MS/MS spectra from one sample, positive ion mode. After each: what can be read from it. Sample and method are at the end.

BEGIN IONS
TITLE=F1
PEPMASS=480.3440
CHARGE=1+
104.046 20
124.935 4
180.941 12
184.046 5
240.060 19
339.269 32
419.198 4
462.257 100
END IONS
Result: Ion formula C24H51NO6P+; adduct and structure open. This scan alone may not settle the call. Some main peaks are unassigned, so the spectrum may be mixed. RT 8.1 min.

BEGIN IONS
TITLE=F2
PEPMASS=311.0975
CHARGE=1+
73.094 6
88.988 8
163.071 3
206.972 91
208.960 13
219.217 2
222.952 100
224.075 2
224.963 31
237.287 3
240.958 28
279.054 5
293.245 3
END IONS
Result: Reads as siloxane background ion. This scan alone may not settle the call. (p = 0.93). RT 8.2 min.

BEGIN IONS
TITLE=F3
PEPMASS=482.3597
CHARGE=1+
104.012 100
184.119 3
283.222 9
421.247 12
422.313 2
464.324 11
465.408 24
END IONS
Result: Ion formula C24H53NO6P+; adduct and structure open. This scan alone may not settle the call. RT 8.4 min.

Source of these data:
MS platform: LTQ Velos ETD
Method: LC-MS/MS lipidomics positive mode
Run type: pooled QC
Data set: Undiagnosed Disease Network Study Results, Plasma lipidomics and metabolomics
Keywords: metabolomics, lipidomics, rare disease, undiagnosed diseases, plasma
